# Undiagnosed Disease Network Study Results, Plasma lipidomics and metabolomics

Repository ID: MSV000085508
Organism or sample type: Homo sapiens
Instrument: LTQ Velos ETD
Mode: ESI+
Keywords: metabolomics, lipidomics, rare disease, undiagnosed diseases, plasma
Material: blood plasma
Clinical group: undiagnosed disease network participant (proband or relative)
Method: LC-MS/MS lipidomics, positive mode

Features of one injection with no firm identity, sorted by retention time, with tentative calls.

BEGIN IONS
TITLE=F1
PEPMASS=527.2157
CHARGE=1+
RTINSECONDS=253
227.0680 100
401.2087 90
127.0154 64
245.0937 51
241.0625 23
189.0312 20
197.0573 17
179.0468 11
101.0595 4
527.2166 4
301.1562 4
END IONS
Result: Likely formula C22H40O10P2 ([M+H]+, ion C22H41O10P2+). Estimated probability 0.81.
Fragment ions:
m/z 127.0154 C2H8O4P+
m/z 179.0468 C6H12O4P+
m/z 189.0312 C7H10O4P+
m/z 197.0573 C6H14O5P+
m/z 227.0680 C7H16O6P+
m/z 241.0625 C11H14O4P+
m/z 245.0937 C11H18O4P+
m/z 401.2087 C20H34O6P+
m/z 527.2166 precursor
Chance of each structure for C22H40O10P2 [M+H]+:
COP(=O)(OC)OCC(CO)(CO)COP(=O)(OC)Oc1ccc(C(C)(C)C)cc1C(C)(C)C (in silico) 0.14
none of these 0.86

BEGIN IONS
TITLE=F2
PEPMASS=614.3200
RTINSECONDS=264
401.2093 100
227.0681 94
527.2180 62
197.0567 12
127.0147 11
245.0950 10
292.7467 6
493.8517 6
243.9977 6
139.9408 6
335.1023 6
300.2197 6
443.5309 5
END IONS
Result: Ranked ion formulas (unconfirmed): C27H54NO10P2+ (score 0.22, explains 83%); C32H50NNaO7P+ (score 0.16, explains 83%).

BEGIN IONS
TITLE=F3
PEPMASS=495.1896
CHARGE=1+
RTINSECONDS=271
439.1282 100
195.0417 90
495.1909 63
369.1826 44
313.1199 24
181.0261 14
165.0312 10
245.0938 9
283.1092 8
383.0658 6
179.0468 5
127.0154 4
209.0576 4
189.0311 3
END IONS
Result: Precursor loses C4H8 to 439.1282. Ranked ion formulas (unconfirmed): C21H37O9P2+ (score 0.69, explains 98%). The first would be C21H36O9P2 as [M+H]+. If C21H37O9P2+: peaks explained: 439.1282 C17H29O9P2+, 383.0658 C13H21O9P2+, 369.1826 C19H30O5P+, 313.1199 C15H22O5P+, 283.1092 C14H20O4P+, 245.0938 C11H18O4P+, 195.0417 C6H12O5P+, 181.0261 C5H10O5P+, 179.0468 C6H12O4P+, 165.0312 C5H10O4P+, 127.0154 C2H8O4P+.

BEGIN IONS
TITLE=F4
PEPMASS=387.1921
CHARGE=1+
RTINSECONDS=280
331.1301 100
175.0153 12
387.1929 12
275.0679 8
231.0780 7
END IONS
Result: Precursor loses C4H8 to 331.1301. Ranked ion formulas (unconfirmed): C19H32O6P+ (score 0.51, explains 95%). The first would be C19H31O6P as [M+H]+. If C19H32O6P+: main product ions: 331.1301 C15H24O6P+, 275.0679 C11H16O6P+, 231.0780 C10H16O4P+, 175.0153 C6H8O4P+.

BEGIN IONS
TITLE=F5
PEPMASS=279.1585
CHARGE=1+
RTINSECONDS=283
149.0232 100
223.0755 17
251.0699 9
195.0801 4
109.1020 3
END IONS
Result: Likely formula C16H22O4 ([M+H]+, ion C16H23O4+). This scan alone may not settle the call. Estimated probability 0.76.
Fragment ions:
m/z 149.0232 C8H5O3+
m/z 195.0801 C14H11O+ (loss of C2H12O3)
Chance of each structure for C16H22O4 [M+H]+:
Dibutyl phthalate, CCCCOC(=O)c1ccccc1C(=O)OCCCC 0.08
Diisobutyl phthalate, CC(C)COC(=O)c1ccccc1C(=O)OCC(C)C 0.04
none of these 0.88

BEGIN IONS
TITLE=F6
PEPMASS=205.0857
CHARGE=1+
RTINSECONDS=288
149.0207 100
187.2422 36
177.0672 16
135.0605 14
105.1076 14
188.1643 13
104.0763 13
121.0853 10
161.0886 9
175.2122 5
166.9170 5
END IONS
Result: Best ion formula, uncertain: C12H13O3+. This scan alone may not settle the call. Some main peaks are unassigned, so the spectrum may be mixed.

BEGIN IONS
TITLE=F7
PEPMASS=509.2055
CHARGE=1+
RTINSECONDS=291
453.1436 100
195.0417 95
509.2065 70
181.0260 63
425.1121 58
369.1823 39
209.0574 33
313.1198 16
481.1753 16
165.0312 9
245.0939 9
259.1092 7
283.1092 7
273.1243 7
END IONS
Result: Best ion formula, uncertain: C22H39O9P2+. Another ion of the same compound would help confirm this. Estimated probability 0.65.
Fragment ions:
m/z 165.0312 C5H10O4P+
m/z 181.0260 C5H10O5P+
m/z 195.0417 C6H12O5P+
m/z 209.0574 C7H14O5P+
m/z 245.0939 C11H18O4P+
m/z 259.1092 C12H20O4P+
m/z 273.1243 C13H22O4P+
m/z 283.1092 C14H20O4P+
m/z 313.1198 C15H22O5P+
m/z 369.1823 C19H30O5P+
m/z 425.1121 C16H27O9P2+ (loss of C6H12)
m/z 453.1436 C18H31O9P2+ (loss of C4H8)
m/z 481.1753 C20H35O9P2+ (loss of C2H4)
m/z 509.2065 precursor

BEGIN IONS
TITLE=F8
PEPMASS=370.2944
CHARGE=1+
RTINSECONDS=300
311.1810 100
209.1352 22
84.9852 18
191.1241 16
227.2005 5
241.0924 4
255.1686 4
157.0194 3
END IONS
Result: Ion formula C21H40NO4+; adduct and structure open. This scan alone may not settle the call. Some main peaks are unassigned, so the spectrum may be mixed.

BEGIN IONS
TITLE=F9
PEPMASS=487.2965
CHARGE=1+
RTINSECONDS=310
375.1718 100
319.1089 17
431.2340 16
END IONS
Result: [M+H]+ of C29H43O4P; best candidate, uncertain: CC(C)(C)c1cc2c(c(C(C)(C)C)c1)OP(=O)(O)Oc1c(cc(C(C)(C)C)cc1C(C)(C)C)C2. Estimated probability 0.54.
Fragment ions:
m/z 319.1089 C17H20O4P+
m/z 375.1718 C21H28O4P+
m/z 431.2340 C25H36O4P+ (loss of C4H8)
Chance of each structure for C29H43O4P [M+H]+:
CC(C)(C)c1cc2c(c(C(C)(C)C)c1)OP(=O)(O)Oc1c(cc(C(C)(C)C)cc1C(C)(C)C)C2 0.54
CC(C)(C)c1ccc2c(C(C)(C)C)c1Cc1c(C(C)(C)C)ccc(c1C(C)(C)C)OP(=O)(O)O2 0.04
COP1(=O)Oc2c(cc(C(C)(C)C)cc2C(C)(C)C)-c2cc(C(C)(C)C)cc(C(C)(C)C)c2O1 0.04
CC(C)(C)c1cc2c(c(C(C)(C)C)c1)Cc1c(cc(C(C)(C)C)cc1C(C)(C)C)OP(=O)(O)O2 0.04
none of these 0.34

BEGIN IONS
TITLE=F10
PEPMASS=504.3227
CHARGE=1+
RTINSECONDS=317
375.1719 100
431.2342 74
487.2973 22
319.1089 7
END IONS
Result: Best ion formula, uncertain: C29H47NO4P+. Estimated probability 0.59.
Fragment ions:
m/z 319.1089 C17H20O4P+
m/z 375.1719 C21H28O4P+
m/z 431.2342 C25H36O4P+ (loss of C4H11N)
m/z 487.2973 C29H44O4P+ (loss of NH3)
Chance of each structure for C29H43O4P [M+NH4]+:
CC(C)(C)c1cc2c(c(C(C)(C)C)c1)OP(=O)(O)Oc1c(cc(C(C)(C)C)cc1C(C)(C)C)C2 0.47
none of these 0.53

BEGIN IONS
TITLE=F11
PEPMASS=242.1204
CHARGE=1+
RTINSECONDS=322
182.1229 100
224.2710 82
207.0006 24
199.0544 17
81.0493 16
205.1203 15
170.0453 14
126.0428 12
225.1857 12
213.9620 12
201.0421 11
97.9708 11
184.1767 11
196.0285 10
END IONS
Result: Best ion formula, uncertain: C12H20NO2S+. This scan alone may not settle the call. Some main peaks are unassigned, so the spectrum may be mixed.

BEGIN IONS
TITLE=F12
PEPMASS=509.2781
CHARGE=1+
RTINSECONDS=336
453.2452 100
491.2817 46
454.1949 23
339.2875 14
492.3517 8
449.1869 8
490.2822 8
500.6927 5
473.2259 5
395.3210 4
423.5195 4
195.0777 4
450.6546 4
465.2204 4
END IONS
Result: Best ion formula, uncertain: C29H43NaO4P+. Another ion of the same compound would help confirm this.

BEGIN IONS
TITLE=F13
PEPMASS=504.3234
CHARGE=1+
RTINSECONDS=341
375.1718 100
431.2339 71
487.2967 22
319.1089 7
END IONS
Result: Best ion formula, uncertain: C29H47NO4P+. Estimated probability 0.59.
Fragment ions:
m/z 319.1089 C17H20O4P+
m/z 375.1718 C21H28O4P+
m/z 431.2339 C25H36O4P+ (loss of C4H11N)
m/z 487.2967 C29H44O4P+ (loss of NH3)
Chance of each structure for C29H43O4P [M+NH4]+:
CC(C)(C)c1cc2c(c(C(C)(C)C)c1)OP(=O)(O)Oc1c(cc(C(C)(C)C)cc1C(C)(C)C)C2 0.47
none of these 0.53

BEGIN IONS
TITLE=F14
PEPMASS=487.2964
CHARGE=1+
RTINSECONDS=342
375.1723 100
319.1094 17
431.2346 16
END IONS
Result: [M+H]+ of C29H43O4P; best candidate, uncertain: CC(C)(C)c1cc2c(c(C(C)(C)C)c1)OP(=O)(O)Oc1c(cc(C(C)(C)C)cc1C(C)(C)C)C2. Estimated probability 0.54.
Fragment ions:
m/z 319.1094 C17H20O4P+
m/z 375.1723 C21H28O4P+
m/z 431.2346 C25H36O4P+ (loss of C4H8)
Chance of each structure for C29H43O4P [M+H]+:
CC(C)(C)c1cc2c(c(C(C)(C)C)c1)OP(=O)(O)Oc1c(cc(C(C)(C)C)cc1C(C)(C)C)C2 0.54
CC(C)(C)c1ccc2c(C(C)(C)C)c1Cc1c(C(C)(C)C)ccc(c1C(C)(C)C)OP(=O)(O)O2 0.04
COP1(=O)Oc2c(cc(C(C)(C)C)cc2C(C)(C)C)-c2cc(C(C)(C)C)cc(C(C)(C)C)c2O1 0.04
CC(C)(C)c1cc2c(c(C(C)(C)C)c1)Cc1c(cc(C(C)(C)C)cc1C(C)(C)C)OP(=O)(O)O2 0.04
none of these 0.34

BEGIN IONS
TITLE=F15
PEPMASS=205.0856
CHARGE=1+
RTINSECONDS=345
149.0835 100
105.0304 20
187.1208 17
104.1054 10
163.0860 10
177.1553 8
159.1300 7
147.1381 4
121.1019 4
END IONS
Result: Best ion formula, uncertain: C12H13O3+. This scan alone may not settle the call. Some main peaks are unassigned, so the spectrum may be mixed.

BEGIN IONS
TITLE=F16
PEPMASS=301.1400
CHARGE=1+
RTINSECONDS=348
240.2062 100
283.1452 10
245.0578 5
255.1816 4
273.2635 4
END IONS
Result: Ion formula C16H22NaO4+; adduct and structure open. Another ion of the same compound would help confirm this.

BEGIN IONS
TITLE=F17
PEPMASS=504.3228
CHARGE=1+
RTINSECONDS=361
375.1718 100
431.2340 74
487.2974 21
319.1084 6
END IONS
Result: Best ion formula, uncertain: C29H47NO4P+. Estimated probability 0.59.
Fragment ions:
m/z 319.1084 C17H20O4P+
m/z 375.1718 C21H28O4P+
m/z 431.2340 C25H36O4P+ (loss of C4H11N)
m/z 487.2974 C29H44O4P+ (loss of NH3)
Chance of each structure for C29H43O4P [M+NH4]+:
CC(C)(C)c1cc2c(c(C(C)(C)C)c1)OP(=O)(O)Oc1c(cc(C(C)(C)C)cc1C(C)(C)C)C2 0.47
none of these 0.53

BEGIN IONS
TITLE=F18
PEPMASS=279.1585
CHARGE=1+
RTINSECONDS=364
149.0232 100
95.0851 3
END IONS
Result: [M+H]+ of C16H22O4; a weak lead is Dibutyl phthalate, CCCCOC(=O)c1ccccc1C(=O)OCCCC or something close to it. Estimated probability 0.52.
Fragment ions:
m/z 149.0232 C8H5O3+
Chance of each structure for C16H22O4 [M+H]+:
Dibutyl phthalate, CCCCOC(=O)c1ccccc1C(=O)OCCCC 0.52
Diisobutyl phthalate, CC(C)COC(=O)c1ccccc1C(=O)OCC(C)C 0.07
MEHP, CCCCC(CC)COC(=O)c1ccccc1C(=O)O 0.05
none of these 0.36

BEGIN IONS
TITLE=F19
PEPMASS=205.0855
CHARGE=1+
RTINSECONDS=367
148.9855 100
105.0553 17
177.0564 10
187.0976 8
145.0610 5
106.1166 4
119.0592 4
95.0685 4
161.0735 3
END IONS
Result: Best ion formula, uncertain: C12H13O3+. This scan alone may not settle the call. Some main peaks are unassigned, so the spectrum may be mixed.

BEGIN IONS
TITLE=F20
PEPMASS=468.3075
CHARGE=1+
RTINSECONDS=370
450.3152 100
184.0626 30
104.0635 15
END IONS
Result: Ion formula C22H47NO7P+; adduct and structure open. This scan alone may not settle the call. Some main peaks are unassigned, so the spectrum may be mixed.

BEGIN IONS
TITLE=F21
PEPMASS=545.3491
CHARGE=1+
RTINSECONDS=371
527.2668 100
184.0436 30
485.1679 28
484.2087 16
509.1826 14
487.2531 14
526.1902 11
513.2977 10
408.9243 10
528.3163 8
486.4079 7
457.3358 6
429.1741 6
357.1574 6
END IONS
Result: Best ion formula, uncertain: C31H50N2O4P+. Another ion of the same compound would help confirm this.

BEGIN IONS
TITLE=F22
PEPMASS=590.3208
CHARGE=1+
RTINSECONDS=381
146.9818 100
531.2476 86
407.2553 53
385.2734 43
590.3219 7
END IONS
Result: Likely the lipid LPC 22:6 (C30H50NO7P, [M+Na]+). Estimated probability 0.76.
Fragment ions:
m/z 146.9818 C2H5NaO4P+
m/z 385.2734 C25H37O3+
m/z 531.2476 C27H41NaO7P+ (loss of C3H9N)
m/z 590.3219 precursor

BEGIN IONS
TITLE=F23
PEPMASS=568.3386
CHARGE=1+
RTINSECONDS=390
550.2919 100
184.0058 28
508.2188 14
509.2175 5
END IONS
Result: Ion formula C30H51NO7P+; adduct and structure open. This scan alone may not settle the call. Some main peaks are unassigned, so the spectrum may be mixed.

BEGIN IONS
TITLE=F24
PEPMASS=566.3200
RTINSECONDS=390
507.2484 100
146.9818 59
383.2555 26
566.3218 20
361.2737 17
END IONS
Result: Likely the lipid LPC 20:4 (C28H50NO7P, [M+Na]+). Estimated probability 0.89.
Fragment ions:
m/z 146.9818 C2H5NaO4P+
m/z 361.2737 C23H37O3+
m/z 507.2484 C25H41NaO7P+ (loss of C3H9N)
m/z 566.3218 precursor

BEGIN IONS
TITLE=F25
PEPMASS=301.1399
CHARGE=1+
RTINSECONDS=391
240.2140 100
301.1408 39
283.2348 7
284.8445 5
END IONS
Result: Ion formula C16H22NaO4+; adduct and structure open. Another ion of the same compound would help confirm this.

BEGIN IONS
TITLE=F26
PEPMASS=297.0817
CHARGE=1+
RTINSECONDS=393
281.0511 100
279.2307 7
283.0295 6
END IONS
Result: Reads as siloxane background ion. This scan alone may not settle the call. Estimated probability 0.93.

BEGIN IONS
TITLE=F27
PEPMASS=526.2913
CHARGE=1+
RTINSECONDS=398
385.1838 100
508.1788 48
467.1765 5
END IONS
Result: Ion formula C27H45NO7P+; adduct and structure open. This scan alone may not settle the call. Some main peaks are unassigned, so the spectrum may be mixed.

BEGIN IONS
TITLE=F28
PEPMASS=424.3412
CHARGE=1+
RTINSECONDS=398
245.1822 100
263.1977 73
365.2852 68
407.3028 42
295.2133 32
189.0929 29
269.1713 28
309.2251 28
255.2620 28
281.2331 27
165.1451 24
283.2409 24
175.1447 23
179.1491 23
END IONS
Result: Best ion formula, uncertain: C25H46NO4+.

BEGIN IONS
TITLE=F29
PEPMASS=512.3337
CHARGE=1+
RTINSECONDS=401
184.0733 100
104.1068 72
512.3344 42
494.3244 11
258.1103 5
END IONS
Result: A weak lead: LPC 16:0;O, C24H50NO8P, [M+H]+. Estimated probability 0.97.
Fragment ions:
m/z 104.1068 C5H14NO+
m/z 184.0733 C5H15NO4P+
m/z 258.1103 C8H21NO6P+
m/z 494.3244 C24H49NO7P+ (loss of H2O)
m/z 512.3344 precursor
